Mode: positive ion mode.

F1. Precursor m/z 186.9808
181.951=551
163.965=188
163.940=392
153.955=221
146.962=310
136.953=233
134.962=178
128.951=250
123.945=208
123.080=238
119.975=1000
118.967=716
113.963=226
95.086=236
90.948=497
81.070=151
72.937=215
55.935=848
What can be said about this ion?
Reads as inorganic or metal-containing ion. Confidence 0.80. Elutes at 3.3 min.

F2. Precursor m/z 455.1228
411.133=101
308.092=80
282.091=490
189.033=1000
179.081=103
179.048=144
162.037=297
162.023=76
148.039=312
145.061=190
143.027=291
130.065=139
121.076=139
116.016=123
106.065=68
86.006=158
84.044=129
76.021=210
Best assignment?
Formula candidates: C18H23N4O8S+ 0.33. Losses from the precursor: CO2 to 411.133. Fragments with one fitting formula: 145.061 C5H9N2O3+, 130.065 C9H8N+, 121.076 C7H9N2+, 106.065 C7H8N+, 84.044 C4H6NO+. Elutes at 3.5 min.

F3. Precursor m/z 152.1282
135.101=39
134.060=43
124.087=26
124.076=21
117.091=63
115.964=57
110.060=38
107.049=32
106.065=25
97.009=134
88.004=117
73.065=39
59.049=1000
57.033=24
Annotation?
C6H18NO3+; most likely C6H14O3 as [M+NH4]+. No structure assigned. Class: Organooxygen compounds. A better scan would help confirm this. Confidence 0.88. Elutes at 3.2 min.
Peak formulas, by exact mass: m/z 117.091 C6H13O2+ (H2O + NH3 lost) | m/z 59.049 C3H7O+ (C3H11NO2 lost)
Possible structures for C6H14O3 [M+NH4]+ (probability): 0.11 poly(propylene glycol) macromolecule, CC(O)COC(C)CO | 0.11 1,1'-oxydi-2-propanol, CC(O)COCC(C)O | 0.04 2-(1-hydroxypropan-2-yloxy)propan-1-ol, CC(CO)OC(C)CO | 0.74 something else

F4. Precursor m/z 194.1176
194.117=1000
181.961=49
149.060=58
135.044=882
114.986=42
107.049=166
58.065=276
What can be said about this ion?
Tentatively (4-carboxyphenyl)methyl-trimethylazanium, C[N+](C)(C)Cc1ccc(C(=O)O)cc1 (C11H16NO2, [M]+). Confidence 0.57. Elutes at 3.3 min.
Peak formulas, by exact mass: m/z 194.117 precursor | m/z 149.060 C9H9O2+ (C2H7N lost) | m/z 135.044 C8H7O2+ (C3H9N lost) | m/z 107.049 C7H7O+ (C4H9NO lost) | m/z 58.065 C3H8N+ (C8H8O2 lost)
Possible structures for C11H16NO2 [M]+ (probability): 0.57 (4-carboxyphenyl)methyl-trimethylazanium, C[N+](C)(C)Cc1ccc(C(=O)O)cc1 | 0.06 (3-carboxyphenyl)methyl-trimethylazanium, C[N+](C)(C)Cc1cccc(C(=O)O)c1 | 0.37 something else

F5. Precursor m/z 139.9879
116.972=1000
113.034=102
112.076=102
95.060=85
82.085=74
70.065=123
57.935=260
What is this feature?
Reads as inorganic or metal-containing ion. A better scan would help confirm this. Confidence 0.78. Elutes at 3.4 min.

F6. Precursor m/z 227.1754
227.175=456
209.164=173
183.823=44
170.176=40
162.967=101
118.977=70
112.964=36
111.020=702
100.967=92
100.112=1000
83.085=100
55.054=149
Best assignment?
Ion formula probably C12H23N2O2+. A better scan would help confirm this. Confidence 0.89. Elutes at 3.5 min.
Peak formulas, by exact mass: m/z 227.175 precursor | m/z 209.164 C12H21N2O+ (H2O lost) | m/z 100.112 C6H14N+ (C6H9NO2 lost) | m/z 83.085 C6H11+ (C6H12N2O2 lost) | m/z 55.054 C4H7+ (C8H16N2O2 lost)
Possible structures for C12H22N2O2 [M+H]+ (probability): 0.16 1,8-diazacyclotetradecane-2,7-dione, O=C1CCCCC(=O)NCCCCCCN1 | 0.04 NCCCCCCNCc1ccc(CO)o1 (in silico) | 0.04 N-(6-acetamidohexyl)but-2-enamide, CC=CC(=O)NCCCCCCNC(C)=O | 0.76 something else

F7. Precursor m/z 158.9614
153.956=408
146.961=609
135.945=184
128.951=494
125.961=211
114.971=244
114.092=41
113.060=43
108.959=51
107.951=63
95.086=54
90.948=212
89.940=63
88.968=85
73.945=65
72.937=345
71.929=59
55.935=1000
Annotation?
Reads as inorganic or metal-containing ion. Confidence 0.80. Elutes at 3.3 min.

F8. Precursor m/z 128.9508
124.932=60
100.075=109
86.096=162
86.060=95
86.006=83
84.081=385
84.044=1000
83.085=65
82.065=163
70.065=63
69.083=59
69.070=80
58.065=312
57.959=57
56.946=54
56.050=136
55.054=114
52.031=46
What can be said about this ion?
No annotation. Elutes at 3.4 min.

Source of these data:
Organism or sample type: Mus musculus
MS platform: Q Exactive
Sample: material: gallbladder; extract: 70% methanol; genotype: Baat knockout
Data set: BAAT knockout mouse metabolome
Tags: Mouse, bile acid, BAAT
